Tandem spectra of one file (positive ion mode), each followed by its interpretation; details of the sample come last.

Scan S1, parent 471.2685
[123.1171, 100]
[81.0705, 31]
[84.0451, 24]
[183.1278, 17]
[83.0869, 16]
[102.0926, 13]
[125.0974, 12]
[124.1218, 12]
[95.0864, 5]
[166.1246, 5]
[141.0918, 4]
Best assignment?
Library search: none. Formula: undetermined. Low-mass fragments fit 95.0864 C7H11+, 84.0451 C4H6NO+, 81.0705 C6H9+. Eluted at 4.3 min.

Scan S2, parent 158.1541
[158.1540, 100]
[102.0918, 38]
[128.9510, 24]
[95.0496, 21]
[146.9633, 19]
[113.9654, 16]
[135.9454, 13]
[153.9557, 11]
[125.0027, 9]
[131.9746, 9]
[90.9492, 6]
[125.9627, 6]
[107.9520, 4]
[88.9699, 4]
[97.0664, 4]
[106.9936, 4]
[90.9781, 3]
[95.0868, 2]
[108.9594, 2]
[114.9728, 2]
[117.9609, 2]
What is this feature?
Best ion formula, uncertain: C9H20NO+. Eluted at 4.3 min.

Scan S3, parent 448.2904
[133.0650, 100] "C9H9O+"
[134.0701, 31]
[97.0660, 12] "C6H9O+"
[99.0453, 8] "C5H7O2+"
[119.0868, 8] "C9H11+"
[113.0608, 7] "C6H9O2+"
[250.2439, 6]
[350.4294, 5]
[123.0823, 5]
[81.9830, 5]
What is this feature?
Best ion formula, uncertain: C22H42NO8+. Eluted at 4.3 min.

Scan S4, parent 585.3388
[216.1230, 100] "C10H18NO4+"
[585.3380, 46] "C29H49N2O10+ precursor"
[123.1170, 43]
[371.2175, 38]
[202.1073, 30] "C9H16NO4+"
[159.0652, 23] "C7H11O4+"
[81.0705, 16] "C6H9+"
[324.2167, 15]
[217.1264, 13]
[372.2207, 11]
[102.0918, 9] "C5H12NO+"
[115.0392, 9] "C5H7O3+"
[84.0813, 8] "C5H10N+"
[145.0495, 6] "C6H9O4+"
[99.0445, 5] "C5H7O2+"
[124.1204, 5]
[325.2199, 4]
Identity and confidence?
Best ion formula, uncertain: C29H49N2O10+. Eluted at 4.4 min.

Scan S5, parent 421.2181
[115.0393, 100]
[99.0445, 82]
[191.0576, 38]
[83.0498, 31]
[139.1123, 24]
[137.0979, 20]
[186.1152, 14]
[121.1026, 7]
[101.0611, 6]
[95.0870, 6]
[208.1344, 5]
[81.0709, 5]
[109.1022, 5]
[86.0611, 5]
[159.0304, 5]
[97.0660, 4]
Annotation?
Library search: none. Formula: undetermined. Low-mass fragments fit 139.1123 C9H15O+, 115.0393 C5H7O3+, 99.0445 C5H7O2+, 83.0498 C5H7O+. Eluted at 4.4 min.

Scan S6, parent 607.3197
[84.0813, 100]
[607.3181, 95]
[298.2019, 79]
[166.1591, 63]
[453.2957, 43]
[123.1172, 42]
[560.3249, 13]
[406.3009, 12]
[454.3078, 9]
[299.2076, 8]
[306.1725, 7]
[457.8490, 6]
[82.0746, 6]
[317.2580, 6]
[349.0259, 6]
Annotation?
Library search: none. Formula: undetermined. Low-mass fragments fit 84.0813 C5H10N+. Eluted at 4.4 min.

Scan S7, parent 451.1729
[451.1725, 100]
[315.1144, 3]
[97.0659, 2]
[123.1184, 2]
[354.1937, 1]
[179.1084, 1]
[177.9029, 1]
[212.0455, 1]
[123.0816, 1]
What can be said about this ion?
Best ion formula, uncertain: C24H28NaO7+. Eluted at 4.4 min.

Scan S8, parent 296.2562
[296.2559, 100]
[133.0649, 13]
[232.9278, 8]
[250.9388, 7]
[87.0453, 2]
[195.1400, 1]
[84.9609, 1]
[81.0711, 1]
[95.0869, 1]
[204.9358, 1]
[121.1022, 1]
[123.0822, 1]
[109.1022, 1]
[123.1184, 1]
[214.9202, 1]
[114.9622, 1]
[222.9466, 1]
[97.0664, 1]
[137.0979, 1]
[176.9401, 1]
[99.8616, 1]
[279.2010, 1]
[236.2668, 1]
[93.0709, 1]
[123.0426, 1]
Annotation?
The ion is C16H35NNaO2+. This ion alone may not settle the call. Eluted at 4.4 min.

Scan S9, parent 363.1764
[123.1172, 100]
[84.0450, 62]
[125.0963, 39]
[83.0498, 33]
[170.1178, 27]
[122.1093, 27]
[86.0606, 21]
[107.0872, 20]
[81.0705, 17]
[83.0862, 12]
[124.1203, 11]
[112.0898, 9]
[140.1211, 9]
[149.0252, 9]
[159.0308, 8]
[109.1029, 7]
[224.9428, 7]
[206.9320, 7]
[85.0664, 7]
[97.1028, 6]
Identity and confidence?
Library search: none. Formula candidates: C15H27N2O8+, score 0.54. Top candidate: [M+H]+ of C15H26N2O8. Assuming C15H27N2O8+: fragment formulas: 170.1178 C9H16NO2+, 125.0963 C8H13O+, 86.0606 C4H8NO+, 84.0450 C4H6NO+, 83.0862 C6H11+, 83.0498 C5H7O+, 81.0705 C6H9+. Eluted at 4.4 min.

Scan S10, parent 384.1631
[215.0526, 100] "C7H12NaO6+"
[384.1627, 69] "C16H27NNaO8+ precursor"
[337.1619, 68]
[183.0264, 56] "C6H8NaO5+"
[305.1355, 27]
[123.1171, 23]
[338.1649, 17]
[207.1017, 10] "C12H15O3+"
[216.0561, 9]
[352.1356, 9]
[81.0705, 9] "C6H9+"
[102.0919, 7] "C5H12NO+"
[306.1389, 6]
[139.0367, 5] "C5H8NaO3+"
Best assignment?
Ion C16H27NNaO8+, likely [M+Na]+ of C16H27NO8; structure open. Eluted at 4.4 min.

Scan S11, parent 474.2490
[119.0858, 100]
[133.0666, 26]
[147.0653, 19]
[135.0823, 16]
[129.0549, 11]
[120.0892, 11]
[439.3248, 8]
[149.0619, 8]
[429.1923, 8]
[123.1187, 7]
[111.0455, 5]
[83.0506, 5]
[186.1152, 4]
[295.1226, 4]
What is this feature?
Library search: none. Formula: undetermined. Low-mass fragments fit 129.0549 C6H9O3+, 119.0858 C9H11+. Eluted at 4.4 min.

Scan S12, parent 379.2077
[123.1171, 100]
[84.0450, 51] "C4H6NO+"
[125.0963, 41] "C8H13O+"
[170.1176, 28] "C9H16NO2+"
[83.0497, 27] "C5H7O+"
[344.1711, 22] "C16H26NO7+ (loss of H2O + NH3)"
[122.1093, 21]
[86.0606, 21] "C4H8NO+"
[107.0872, 19]
[81.0705, 12] "C6H9+"
[175.0598, 12] "C7H11O5+"
[140.1197, 11]
[124.1219, 11]
[147.1169, 11] "C11H15+"
[112.0898, 8]
[139.1133, 8]
[83.0870, 7]
[101.0245, 6] "C4H5O3+"
[85.0660, 5] "C5H9O+"
What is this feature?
Best ion formula, uncertain: C16H31N2O8+. Eluted at 4.4 min.

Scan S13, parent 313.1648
[195.1380, 100] "C12H19O2+"
[149.0598, 44] "C9H9O2+"
[196.1418, 19]
[109.1016, 14] "C8H13+"
[105.0351, 9]
[149.1348, 9]
[151.1503, 8]
[167.1454, 7]
[139.0773, 7]
[215.0862, 6]
[123.1187, 6]
[159.0224, 5]
Annotation?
Ion C16H25O6+, likely [M+H]+ of C16H24O6; structure open. Eluted at 4.4 min.
Chance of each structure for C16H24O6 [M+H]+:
  2-[2-[2-(2-methoxyethoxy)ethoxy]ethoxy]ethyl benzoate, COCCOCCOCCOCCOC(=O)c1ccccc1, p=0.30
  other, p=0.70

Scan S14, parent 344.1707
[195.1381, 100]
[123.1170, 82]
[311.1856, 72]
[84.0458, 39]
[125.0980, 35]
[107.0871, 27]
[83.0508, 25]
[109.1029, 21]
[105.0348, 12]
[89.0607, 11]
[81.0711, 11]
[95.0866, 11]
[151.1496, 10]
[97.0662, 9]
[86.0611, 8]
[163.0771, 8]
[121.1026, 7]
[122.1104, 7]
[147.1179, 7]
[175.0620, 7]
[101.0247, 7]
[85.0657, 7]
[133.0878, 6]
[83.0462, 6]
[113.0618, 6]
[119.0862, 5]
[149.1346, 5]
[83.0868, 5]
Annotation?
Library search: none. Formula: undetermined. Low-mass fragments fit 147.1179 C11H15+, 119.0862 C9H11+. Eluted at 4.4 min.

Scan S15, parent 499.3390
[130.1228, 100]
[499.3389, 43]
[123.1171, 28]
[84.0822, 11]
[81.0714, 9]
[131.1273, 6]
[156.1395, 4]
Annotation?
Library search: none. Formula candidates: C26H47N2O7+, score 0.09. Low-mass fragments fit 130.1228 C7H16NO+. Eluted at 4.4 min.

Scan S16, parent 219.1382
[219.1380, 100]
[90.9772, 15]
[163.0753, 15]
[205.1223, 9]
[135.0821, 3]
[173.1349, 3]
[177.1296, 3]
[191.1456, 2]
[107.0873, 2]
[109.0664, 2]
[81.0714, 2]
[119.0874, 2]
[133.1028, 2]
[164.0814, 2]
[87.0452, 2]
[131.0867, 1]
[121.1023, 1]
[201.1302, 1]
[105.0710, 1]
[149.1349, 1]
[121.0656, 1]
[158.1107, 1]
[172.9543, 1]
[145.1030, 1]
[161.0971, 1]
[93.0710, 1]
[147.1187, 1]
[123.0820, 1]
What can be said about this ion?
The ion is C14H19O2+. This scan alone may not settle the call. Eluted at 4.4 min.

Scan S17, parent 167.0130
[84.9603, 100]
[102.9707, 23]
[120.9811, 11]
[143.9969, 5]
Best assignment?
Reads as inorganic or metal-containing ion. Eluted at 4.4 min.

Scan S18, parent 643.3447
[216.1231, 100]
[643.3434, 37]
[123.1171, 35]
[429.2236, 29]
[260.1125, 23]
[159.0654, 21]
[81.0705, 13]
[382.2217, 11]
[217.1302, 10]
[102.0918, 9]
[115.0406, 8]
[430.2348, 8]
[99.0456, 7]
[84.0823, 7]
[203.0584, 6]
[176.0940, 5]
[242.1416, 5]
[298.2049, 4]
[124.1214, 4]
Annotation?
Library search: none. Formula: undetermined. Low-mass fragments fit 102.0918 C5H12NO+, 81.0705 C6H9+. Eluted at 4.4 min.

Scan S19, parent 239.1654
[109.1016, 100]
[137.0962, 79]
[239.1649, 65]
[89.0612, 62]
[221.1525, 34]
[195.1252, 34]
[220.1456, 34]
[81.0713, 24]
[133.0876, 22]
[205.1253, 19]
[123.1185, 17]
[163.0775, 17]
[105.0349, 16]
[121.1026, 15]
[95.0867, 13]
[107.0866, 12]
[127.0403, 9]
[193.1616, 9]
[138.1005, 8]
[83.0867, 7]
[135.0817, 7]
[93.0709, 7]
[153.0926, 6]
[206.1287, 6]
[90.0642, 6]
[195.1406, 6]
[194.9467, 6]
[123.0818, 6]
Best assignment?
Ion C14H23O3+, likely [M+H]+ of C14H22O3; structure open. Eluted at 4.5 min.

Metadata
Listed for the study as a whole: Homo sapiens, environmental samples
Instrument: Orbitrap (Q-Exactive)
Preparation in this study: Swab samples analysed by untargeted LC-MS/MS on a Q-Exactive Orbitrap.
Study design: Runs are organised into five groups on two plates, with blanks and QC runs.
Run details: material: swab
Accession: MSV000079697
